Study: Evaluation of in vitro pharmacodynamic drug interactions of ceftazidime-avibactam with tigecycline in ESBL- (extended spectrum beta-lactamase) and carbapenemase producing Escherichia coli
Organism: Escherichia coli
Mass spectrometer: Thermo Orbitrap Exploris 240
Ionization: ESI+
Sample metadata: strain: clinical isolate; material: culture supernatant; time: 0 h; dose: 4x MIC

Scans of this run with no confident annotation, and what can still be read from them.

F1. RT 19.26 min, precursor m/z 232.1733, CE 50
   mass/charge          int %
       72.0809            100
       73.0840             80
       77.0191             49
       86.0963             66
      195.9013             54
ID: Composition C11H23N2O3+; not identified further. The selected precursor is its M+1 isotope peak.

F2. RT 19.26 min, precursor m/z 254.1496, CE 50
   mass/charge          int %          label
       70.0651             58       C4H8N+
       98.0594             30      C5H8NO+
      125.0707             72     C6H9N2O+
      161.8831             27
      195.1131             71 C10H15N2O2+ (C2H5NO lost)
      209.1293            100
      226.1572             33
      233.0393             30
ID: Composition C12H20N3O3+; not identified further. Class: Carboxylic acids and derivatives.

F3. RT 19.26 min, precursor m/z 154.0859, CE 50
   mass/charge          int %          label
       56.9159             35
       74.0283             36
      108.0810             89 C7H10N+ (CH2O2 lost)
      154.0863            100    precursor
ID: Likely formula C8H11NO2 ([M+H]+, ion C8H12NO2+).

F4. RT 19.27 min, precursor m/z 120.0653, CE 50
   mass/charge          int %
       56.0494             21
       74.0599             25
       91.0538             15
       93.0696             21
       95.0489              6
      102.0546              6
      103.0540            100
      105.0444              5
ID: Composition C4H10NO3+; not identified further.

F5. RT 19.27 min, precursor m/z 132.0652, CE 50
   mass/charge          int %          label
       41.0385              7 C3H5+ (C2H5NO3 lost)
       43.0542              6 C3H7+ (C2H3NO3 lost)
       44.0494             15 C2H6N+ (C3H4O3 lost)
       56.0494             13 C3H6N+ (C2H4O3 lost)
       57.0334             48 C3H5O+ (C2H5NO2 lost)
       58.0286             17 C2H4NO+ (C3H6O2 lost)
       58.0651              6 C3H8N+ (C2H2O3 lost)
       68.0494              9 C4H6N+ (CH2O2 + H2O lost)
       69.0333              4
       69.0698              7
       84.0446              8 C4H6NO+ (CH4O2 lost)
       86.0598             12 C4H8NO+ (CH2O2 lost)
       86.0963            100
      132.0654             56    precursor
ID: Composition C5H10NO3+; not identified further. Class: Carboxylic acids and derivatives. The spectrum may be mixed.

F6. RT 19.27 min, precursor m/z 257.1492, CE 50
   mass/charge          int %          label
       70.0651             30       C4H8N+
       98.0600             46      C5H8NO+
       98.0964            100      C6H12N+
      126.0562              7
      182.1886              7
ID: Likely formula C12H20N2O4 ([M+H]+, ion C12H21N2O4+). Class: Carboxylic acids and derivatives.
Structure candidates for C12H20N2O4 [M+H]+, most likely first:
  CCC(C)C(NC(=O)CN1CCCC1=O)C(=O)O, p=10%
  CC(C)CC(NC(=O)C1CCCN1C=O)C(=O)O (in silico), p=6%
  CCC(C)C(NC(=O)C1CCCN1C=O)C(=O)O (in silico), p=5%
  CC(C)CC(NC(=O)CN1CCCC1=O)C(=O)O, p=3%
  not listed, p=76%

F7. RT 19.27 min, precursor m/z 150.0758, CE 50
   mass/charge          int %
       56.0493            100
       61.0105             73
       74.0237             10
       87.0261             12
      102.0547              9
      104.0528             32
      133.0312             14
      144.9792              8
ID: Likely formula C5H11NO4 ([M+H]+, ion C5H12NO4+). Some main peaks are unassigned, so the spectrum may be mixed. The spectrum may be mixed.

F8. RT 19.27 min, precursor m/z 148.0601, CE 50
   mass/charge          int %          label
       44.0494             44       C2H6N+
       56.0497             32 C3H6N+ (C2H4O4 lost)
       84.0446            100 C4H6NO+ (CH2O2 + H2O lost)
ID: Likely formula C5H9NO4 ([M+H]+, ion C5H10NO4+). Class: Carboxylic acids and derivatives. The spectrum may be mixed.
Structure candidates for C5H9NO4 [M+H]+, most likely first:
  glutamic acid, NC(CCC(=O)O)C(=O)O, p=37%
  4-Hydroxyglutamate semialdehyde, NC(CC(O)C=O)C(=O)O, p=4%
  not listed, p=59%

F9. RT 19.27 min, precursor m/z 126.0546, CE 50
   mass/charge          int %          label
       70.0649             33 C4H8N+ (C2O2 lost)
       85.0376             27
       98.0605             50 C5H8NO+ (CO lost)
      126.0549            100    precursor
ID: Likely formula C6H7NO2 ([M+H]+, ion C6H8NO2+).

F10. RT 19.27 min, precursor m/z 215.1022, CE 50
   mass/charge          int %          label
       70.0650            100       C4H8N+
ID: Likely formula C9H14N2O4 ([M+H]+, ion C9H15N2O4+). Class: Carboxylic acids and derivatives. The spectrum may be mixed.

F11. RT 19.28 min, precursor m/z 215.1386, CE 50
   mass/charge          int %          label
       70.0650            100       C4H8N+
ID: [M+H]+ of C10H18N2O3; probably H-Pro-Val-OH, CC(C)C(NC(=O)C1CCCN1)C(=O)O or a near isomer. Class: Carboxylic acids and derivatives.
Structure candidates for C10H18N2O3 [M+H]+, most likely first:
  H-Pro-Val-OH, CC(C)C(NC(=O)C1CCCN1)C(=O)O, p=78%
  not listed, p=22%

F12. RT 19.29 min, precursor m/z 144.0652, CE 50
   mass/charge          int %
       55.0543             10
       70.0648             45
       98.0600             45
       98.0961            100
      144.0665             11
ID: Likely formula C6H9NO3 ([M+H]+, ion C6H10NO3+).

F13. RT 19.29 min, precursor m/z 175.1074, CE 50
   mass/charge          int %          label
       60.0556             34
       70.0650            100       C4H8N+
       84.0808             48 C5H10N+ (C2H5NO3 lost)
      112.0756             50 C6H10NO+ (CH5NO2 lost)
      151.1140             24
ID: Composition C7H15N2O3+; not identified further. Class: Carboxylic acids and derivatives.
Structure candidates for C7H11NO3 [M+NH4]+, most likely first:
  N-acetylproline, CC(=O)N1CCCC1C(=O)O, p=30%
  not listed, p=70%

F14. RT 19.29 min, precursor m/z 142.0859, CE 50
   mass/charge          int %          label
       51.0372             10
       70.0650            100 C4H8N+ (C3H4O2 lost)
       91.1022             12
       96.0808             47 C6H10N+ (CH2O2 lost)
      142.0860             57    precursor
ID: Likely formula C7H11NO2 ([M+H]+, ion C7H12NO2+).

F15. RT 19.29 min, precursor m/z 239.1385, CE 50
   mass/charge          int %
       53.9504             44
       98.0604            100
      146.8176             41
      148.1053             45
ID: Tentative composition C12H19N2O3+. Some main peaks are unassigned, so the spectrum may be mixed.
